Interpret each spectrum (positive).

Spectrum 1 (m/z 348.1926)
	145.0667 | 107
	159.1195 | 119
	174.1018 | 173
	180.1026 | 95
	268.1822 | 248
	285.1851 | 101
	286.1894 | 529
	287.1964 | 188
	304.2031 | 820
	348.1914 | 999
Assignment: Best ion formula, uncertain: C18H26N3O4+. (p = 0.61). RT 2.9 min.
Peak formulas, by exact mass: 174.1018 C10H12N3+ | 180.1026 C10H14NO2+ | 268.1822 C17H22N3+ loss of CH4O4 | 285.1851 C17H23N3O+• | 304.2031 C17H26N3O2+ loss of CO2 | 348.1914 C18H26N3O4+ (precursor)

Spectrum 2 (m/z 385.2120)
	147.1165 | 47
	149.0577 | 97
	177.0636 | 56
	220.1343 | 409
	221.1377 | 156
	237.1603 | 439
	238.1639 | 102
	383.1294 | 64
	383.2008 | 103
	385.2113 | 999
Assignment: Best ion formula, uncertain: C22H29N2O4+. (p = 0.60). RT 3.0 min.
Peak formulas, by exact mass: 147.1165 C11H15+ | 220.1343 C13H18NO2+ | 237.1603 C13H21N2O2+ | 385.2113 C22H29N2O4+ (precursor)

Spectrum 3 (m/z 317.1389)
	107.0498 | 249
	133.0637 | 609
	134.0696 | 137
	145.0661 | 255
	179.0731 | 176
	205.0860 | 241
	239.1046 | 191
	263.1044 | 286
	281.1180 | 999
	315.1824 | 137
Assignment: Best ion formula, uncertain: C18H21O5+. Another ion of the same compound would help confirm this. (p = 0.79). RT 2.8 min.
Peak formulas, by exact mass: 107.0498 C7H7O+ | 133.0637 C9H9O+ | 205.0860 C12H13O3+ | 281.1180 C18H17O3+ loss of 2 H2O

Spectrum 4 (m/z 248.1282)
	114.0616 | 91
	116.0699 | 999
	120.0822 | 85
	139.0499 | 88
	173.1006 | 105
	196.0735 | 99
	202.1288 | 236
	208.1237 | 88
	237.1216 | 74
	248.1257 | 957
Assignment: Small ions: 116.0699 C5H10NO2+. Formula candidates: C14H18NO3+ (score 0.29, explains 24%). RT 3.4 min.

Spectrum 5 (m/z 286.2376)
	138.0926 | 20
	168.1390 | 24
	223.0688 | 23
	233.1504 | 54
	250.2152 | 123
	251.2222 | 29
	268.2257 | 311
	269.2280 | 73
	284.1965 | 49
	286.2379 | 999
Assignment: Likely formula C16H31NO3 ([M+H]+, ion C16H32NO3+). (p = 0.83). RT 3.0 min.
Peak formulas, by exact mass: 168.1390 C10H18NO+ | 250.2152 C16H28NO+ loss of 2 H2O | 268.2257 C16H30NO2+ loss of H2O | 286.2379 C16H32NO3+ (precursor)

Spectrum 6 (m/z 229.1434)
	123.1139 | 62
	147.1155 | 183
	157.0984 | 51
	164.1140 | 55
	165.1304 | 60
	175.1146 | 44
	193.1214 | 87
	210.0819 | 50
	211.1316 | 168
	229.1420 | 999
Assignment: The ion is C12H21O4+. RT 3.0 min.

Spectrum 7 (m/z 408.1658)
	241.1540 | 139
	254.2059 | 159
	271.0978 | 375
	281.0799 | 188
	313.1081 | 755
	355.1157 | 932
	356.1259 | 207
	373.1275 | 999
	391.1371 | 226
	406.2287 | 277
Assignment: Best ion formula, uncertain: C20H26NO8+. (p = 0.84). RT 3.3 min.
Peak formulas, by exact mass: 271.0978 C16H15O4+ | 281.0799 C17H13O4+ | 313.1081 C18H17O5+ loss of C2H9NO3 | 355.1157 C20H19O6+ loss of 2 H2O + NH3 | 356.1259 C20H20O6+• | 373.1275 C20H21O7+ loss of H2O + NH3 | 391.1371 C20H23O8+ loss of NH3

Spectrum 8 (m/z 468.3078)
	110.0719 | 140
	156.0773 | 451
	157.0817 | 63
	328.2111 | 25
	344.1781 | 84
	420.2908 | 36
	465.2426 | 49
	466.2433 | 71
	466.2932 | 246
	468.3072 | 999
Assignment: Best ion formula, uncertain: C24H42N3O6+. (p = 0.60). RT 3.3 min.
Peak formulas, by exact mass: 110.0719 C5H8N3+ | 156.0773 C6H10N3O2+ | 328.2111 C17H30NO5+ | 468.3072 C24H42N3O6+ (precursor)

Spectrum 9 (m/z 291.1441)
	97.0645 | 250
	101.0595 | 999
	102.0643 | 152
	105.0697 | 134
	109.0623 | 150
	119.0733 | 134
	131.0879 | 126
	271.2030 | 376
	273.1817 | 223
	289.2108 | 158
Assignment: Best ion formula, uncertain: C13H23O7+. Another ion of the same compound would help confirm this. RT 3.1 min.

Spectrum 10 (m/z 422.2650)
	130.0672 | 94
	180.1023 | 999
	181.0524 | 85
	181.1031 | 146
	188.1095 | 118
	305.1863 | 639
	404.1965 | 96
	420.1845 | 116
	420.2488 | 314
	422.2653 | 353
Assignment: Best ion formula, uncertain: C22H36N3O5+. This scan alone may not settle the call. (p = 0.76). RT 3.1 min.
Peak formulas, by exact mass: 180.1023 C10H14NO2+ | 305.1863 C17H25N2O3+ | 422.2653 C22H36N3O5+ (precursor)
Chance of each structure for C22H32N2O5 [M+NH4]+: COC(=O)C(Cc1ccccc1)NC(=O)C1CCC(NC(=O)OC(C)(C)C)CC1 (in silico) 7% | COC(=O)C(Cc1ccccc1)NC(=O)C1(NC(=O)OC(C)(C)C)CCCCC1 6% | something else 87%

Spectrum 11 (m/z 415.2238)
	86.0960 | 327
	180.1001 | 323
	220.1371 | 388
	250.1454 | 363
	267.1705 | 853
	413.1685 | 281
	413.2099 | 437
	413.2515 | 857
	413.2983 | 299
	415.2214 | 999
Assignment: Best ion formula, uncertain: C23H31N2O5+. This scan alone may not settle the call. RT 2.9 min.

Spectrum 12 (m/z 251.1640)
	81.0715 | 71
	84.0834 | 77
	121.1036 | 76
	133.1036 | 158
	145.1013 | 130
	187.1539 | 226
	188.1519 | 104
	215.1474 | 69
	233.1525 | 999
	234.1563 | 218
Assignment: Likely formula C15H22O3 ([M+H]+, ion C15H23O3+). (p = 0.84). RT 2.9 min.
Peak formulas, by exact mass: 145.1013 C11H13+ | 233.1525 C15H21O2+ loss of H2O

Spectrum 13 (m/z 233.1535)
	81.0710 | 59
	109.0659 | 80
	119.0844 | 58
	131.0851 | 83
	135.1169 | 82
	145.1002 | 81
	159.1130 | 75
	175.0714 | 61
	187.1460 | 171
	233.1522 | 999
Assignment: Likely formula C15H20O2 ([M+H]+, ion C15H21O2+). RT 2.9 min.

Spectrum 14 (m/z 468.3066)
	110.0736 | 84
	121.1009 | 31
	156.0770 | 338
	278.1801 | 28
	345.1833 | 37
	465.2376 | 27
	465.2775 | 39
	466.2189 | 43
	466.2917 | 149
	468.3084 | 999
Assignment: Best ion formula, uncertain: C22H47NO7P+. This scan alone may not settle the call. (p = 0.68). RT 3.4 min.
Peak formulas, by exact mass: 121.1009 C9H13+ | 468.3084 C22H47NO7P+ (precursor)

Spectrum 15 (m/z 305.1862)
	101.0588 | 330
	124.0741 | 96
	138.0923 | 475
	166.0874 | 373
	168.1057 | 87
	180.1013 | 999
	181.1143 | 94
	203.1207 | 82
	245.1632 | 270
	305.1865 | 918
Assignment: The ion is C17H25N2O3+. This scan alone may not settle the call. (p = 0.96). RT 3.1 min.
Peak formulas, by exact mass: 101.0588 C5H9O2+ | 138.0923 C8H12NO+ | 166.0874 C9H12NO2+ | 180.1013 C10H14NO2+ | 245.1632 C15H21N2O+ loss of C2H4O2 | 305.1865 C17H25N2O3+ (precursor)

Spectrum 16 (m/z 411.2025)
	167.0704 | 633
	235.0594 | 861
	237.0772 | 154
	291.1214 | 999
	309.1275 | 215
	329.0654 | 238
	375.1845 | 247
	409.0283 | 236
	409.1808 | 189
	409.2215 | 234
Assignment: Best ion formula, uncertain: C21H31O8+. (p = 0.60). RT 3.4 min.
Peak formulas, by exact mass: 167.0704 C9H11O3+ | 235.0594 C12H11O5+ | 237.0772 C12H13O5+ | 291.1214 C16H19O5+

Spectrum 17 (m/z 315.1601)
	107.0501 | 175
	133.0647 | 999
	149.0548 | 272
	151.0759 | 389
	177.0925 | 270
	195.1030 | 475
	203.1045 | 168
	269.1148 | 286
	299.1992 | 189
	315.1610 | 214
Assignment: Likely formula C19H22O4 ([M+H]+, ion C19H23O4+). RT 3.1 min.

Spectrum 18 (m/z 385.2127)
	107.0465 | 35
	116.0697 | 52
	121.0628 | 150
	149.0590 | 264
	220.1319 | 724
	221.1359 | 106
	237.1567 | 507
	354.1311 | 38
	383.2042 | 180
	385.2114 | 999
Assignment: Best ion formula, uncertain: C22H29N2O4+. This scan alone may not settle the call. (p = 0.81). RT 3.2 min.
Peak formulas, by exact mass: 116.0697 C5H10NO2+ | 149.0590 C9H9O2+ | 220.1319 C13H18NO2+ | 385.2114 C22H29N2O4+ (precursor)

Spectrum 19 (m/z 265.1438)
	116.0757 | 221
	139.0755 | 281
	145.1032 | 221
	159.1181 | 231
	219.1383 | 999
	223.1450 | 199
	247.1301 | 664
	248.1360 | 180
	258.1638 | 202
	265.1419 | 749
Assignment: Likely formula C15H20O4 ([M+H]+, ion C15H21O4+). RT 2.8 min.

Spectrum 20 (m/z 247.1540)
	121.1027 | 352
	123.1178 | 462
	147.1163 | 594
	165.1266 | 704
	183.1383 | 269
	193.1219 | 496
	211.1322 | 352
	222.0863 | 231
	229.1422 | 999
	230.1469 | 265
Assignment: Neutral losses: H2O to 229.1422, 2 H2O to 211.1322, 3 H2O to 193.1219, CH2O2 + H2O to 183.1383. Small ions: 123.1178 C9H15+. RT 3.2 min.

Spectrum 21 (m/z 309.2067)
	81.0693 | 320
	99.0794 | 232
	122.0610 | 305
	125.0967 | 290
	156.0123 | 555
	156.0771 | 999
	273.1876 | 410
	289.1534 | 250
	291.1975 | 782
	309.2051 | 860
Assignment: The ion is C18H29O4+. RT 3.2 min.

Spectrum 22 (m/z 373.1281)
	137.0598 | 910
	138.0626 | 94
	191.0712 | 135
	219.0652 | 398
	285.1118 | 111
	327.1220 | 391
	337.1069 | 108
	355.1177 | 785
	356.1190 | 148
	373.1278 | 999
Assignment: Likely formula C20H20O7 ([M+H]+, ion C20H21O7+). (p = 0.84). RT 3.1 min.
Peak formulas, by exact mass: 137.0598 C8H9O2+ | 191.0712 C11H11O3+ | 219.0652 C12H11O4+ | 285.1118 C17H17O4+ loss of C3H4O3 | 327.1220 C19H19O5+ loss of CH2O2 | 337.1069 C20H17O5+ loss of 2 H2O | 355.1177 C20H19O6+ loss of H2O | 373.1278 C20H21O7+ (precursor)

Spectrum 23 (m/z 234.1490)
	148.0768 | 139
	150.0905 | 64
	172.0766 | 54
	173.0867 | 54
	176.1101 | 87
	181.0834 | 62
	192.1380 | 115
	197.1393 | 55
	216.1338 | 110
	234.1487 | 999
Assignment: The ion is C14H20NO2+. RT 2.9 min.

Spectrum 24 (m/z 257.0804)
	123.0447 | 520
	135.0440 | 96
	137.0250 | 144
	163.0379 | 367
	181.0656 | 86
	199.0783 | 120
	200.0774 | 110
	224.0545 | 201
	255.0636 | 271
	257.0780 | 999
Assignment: Formula candidates: C15H13O4+ (score 0.86, explains 45%); C10H14ClN4O2+ (score 0.13, explains 51%). Top candidate: [M+H]+ of C15H12O4. Under C15H13O4+: main product ions: 181.0656 C13H9O+, 163.0379 C9H7O3+, 135.0440 C8H7O2+, 123.0447 C7H7O2+. RT 3.2 min.

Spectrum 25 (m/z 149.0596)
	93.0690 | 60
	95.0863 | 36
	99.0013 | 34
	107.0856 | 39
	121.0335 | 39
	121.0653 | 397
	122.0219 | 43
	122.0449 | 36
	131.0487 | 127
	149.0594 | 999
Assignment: Best ion formula, uncertain: C9H9O2+. (p = 0.72). RT 3.0 min.
Peak formulas, by exact mass: 93.0690 C7H9+ loss of C2O2 | 121.0653 C8H9O+ loss of CO | 131.0487 C9H7O+ loss of H2O | 149.0594 C9H9O2+ (precursor)

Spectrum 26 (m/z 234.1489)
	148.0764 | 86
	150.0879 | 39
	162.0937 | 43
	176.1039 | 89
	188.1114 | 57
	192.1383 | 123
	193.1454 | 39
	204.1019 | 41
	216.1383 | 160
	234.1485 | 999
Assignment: The ion is C14H20NO2+. RT 2.9 min.

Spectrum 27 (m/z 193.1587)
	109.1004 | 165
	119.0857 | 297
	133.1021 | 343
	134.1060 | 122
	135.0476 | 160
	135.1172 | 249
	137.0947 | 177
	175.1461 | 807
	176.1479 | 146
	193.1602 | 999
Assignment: Likely formula C13H20O ([M+H]+, ion C13H21O+). RT 3.4 min.

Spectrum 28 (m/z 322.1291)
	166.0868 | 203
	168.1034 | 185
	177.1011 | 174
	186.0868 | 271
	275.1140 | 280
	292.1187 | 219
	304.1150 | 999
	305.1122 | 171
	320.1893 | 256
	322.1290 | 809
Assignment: Neutral losses: CH2O to 292.1187. RT 2.9 min.

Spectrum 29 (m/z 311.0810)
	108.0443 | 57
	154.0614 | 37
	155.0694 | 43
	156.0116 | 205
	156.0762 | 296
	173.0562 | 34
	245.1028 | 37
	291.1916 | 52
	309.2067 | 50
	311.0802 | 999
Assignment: [M+H]+ of C12H14N4O4S, probably Sulfadimethoxine, COc1cc(NS(=O)(=O)c2ccc(N)cc2)nc(OC)n1. This scan alone may not settle the call. (p = 0.72). RT 3.3 min.
Peak formulas, by exact mass: 108.0443 C6H6NO+ | 154.0614 C6H8N3O2+ | 155.0694 C8H11O3+ | 156.0116 C6H6NO2S+ | 156.0762 C6H10N3O2+ | 173.0562 C6H9N2O4+ | 245.1028 C12H13N4O2+ loss of H2O2S | 311.0802 C12H15N4O4S+ (precursor)
Chance of each structure for C12H14N4O4S [M+H]+: Sulfadimethoxine, COc1cc(NS(=O)(=O)c2ccc(N)cc2)nc(OC)n1 72% | sulphamoprine, COc1cc(OC)nc(NS(=O)(=O)c2ccc(N)cc2)n1 13% | Sulfadoxine, COc1ncnc(NS(=O)(=O)c2ccc(N)cc2)c1OC 3% | something else 12%

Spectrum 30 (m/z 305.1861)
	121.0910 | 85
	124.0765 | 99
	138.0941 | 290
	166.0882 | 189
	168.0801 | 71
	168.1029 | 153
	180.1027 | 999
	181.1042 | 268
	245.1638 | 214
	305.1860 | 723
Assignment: Neutral losses: C2H4O2 to 245.1638. Small ions: 124.0765 C7H10NO+. Formula candidates: C17H25N2O3+ (score 0.17, explains 35%). RT 3.0 min.

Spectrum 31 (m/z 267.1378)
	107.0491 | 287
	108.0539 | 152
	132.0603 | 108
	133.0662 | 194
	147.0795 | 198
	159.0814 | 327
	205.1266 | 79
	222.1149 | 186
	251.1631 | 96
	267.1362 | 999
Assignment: The ion is C18H19O2+. RT 3.4 min.

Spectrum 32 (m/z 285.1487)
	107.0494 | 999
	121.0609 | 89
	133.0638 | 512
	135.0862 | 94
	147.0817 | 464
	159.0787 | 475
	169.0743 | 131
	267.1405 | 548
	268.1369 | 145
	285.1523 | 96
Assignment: The ion is C18H21O3+. This scan alone may not settle the call. RT 3.4 min.

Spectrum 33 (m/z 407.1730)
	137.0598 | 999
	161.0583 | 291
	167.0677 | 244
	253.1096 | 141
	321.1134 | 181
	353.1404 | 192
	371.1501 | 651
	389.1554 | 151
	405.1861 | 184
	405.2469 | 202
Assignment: Likely formula C21H26O8 ([M+H]+, ion C21H27O8+). This scan alone may not settle the call. (p = 0.79). RT 2.9 min.
Peak formulas, by exact mass: 137.0598 C8H9O2+ | 321.1134 C20H17O4+ loss of CH10O4 | 353.1404 C21H21O5+ loss of 3 H2O | 371.1501 C21H23O6+ loss of 2 H2O

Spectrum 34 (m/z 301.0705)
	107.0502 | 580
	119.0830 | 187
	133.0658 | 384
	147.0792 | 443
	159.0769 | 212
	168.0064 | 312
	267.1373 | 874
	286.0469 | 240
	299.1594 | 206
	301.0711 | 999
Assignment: Best ion formula, uncertain: C16H13O6+. Some main peaks are unassigned, so the spectrum may be mixed. RT 3.4 min.

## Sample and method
Source: Mus musculus
Instrument: maXis
Preparation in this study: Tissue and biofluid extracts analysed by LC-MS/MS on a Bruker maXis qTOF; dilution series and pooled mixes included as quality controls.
Treatment: poly I:C, Streptococcus
Material: cecum
Project: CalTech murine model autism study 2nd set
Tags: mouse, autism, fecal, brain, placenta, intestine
